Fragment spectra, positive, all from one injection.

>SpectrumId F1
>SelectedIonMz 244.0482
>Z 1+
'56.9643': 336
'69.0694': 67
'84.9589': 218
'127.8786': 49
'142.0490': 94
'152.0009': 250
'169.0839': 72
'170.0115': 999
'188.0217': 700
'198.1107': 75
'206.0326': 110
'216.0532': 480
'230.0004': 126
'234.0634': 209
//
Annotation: Precursor loses CO to 216.0532. By mass alone: 142.0490 C6H8NO3+, 69.0694 C5H9+. RT 444 s.

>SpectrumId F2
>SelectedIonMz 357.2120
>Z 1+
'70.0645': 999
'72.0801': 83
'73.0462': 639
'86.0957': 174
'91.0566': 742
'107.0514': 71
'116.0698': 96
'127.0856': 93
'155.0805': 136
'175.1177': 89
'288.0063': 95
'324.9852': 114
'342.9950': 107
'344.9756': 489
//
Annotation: Best ion formula, uncertain: C16H29N4O5+. Much of the strong signal is not assigned to this ion. RT 441 s.

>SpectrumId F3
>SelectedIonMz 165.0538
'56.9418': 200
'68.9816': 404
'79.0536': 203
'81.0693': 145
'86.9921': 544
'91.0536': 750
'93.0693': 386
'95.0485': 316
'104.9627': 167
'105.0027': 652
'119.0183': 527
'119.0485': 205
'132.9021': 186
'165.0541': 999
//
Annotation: Best ion formula, uncertain: C9H9O3+. Much of the strong signal is not assigned to this ion. RT 442 s.

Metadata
Sample origin: Homo sapiens
MS platform: Orbitrap Fusion Lumos
Study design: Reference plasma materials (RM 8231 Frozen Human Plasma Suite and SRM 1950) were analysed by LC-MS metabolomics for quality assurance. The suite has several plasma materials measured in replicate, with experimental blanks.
Run details: extract: cold ethanol protein precipitation; group: suite 3 material B; method: C18 HSS T3, positive mode; material: plasma (NIST RM 8231 suite)
Dataset: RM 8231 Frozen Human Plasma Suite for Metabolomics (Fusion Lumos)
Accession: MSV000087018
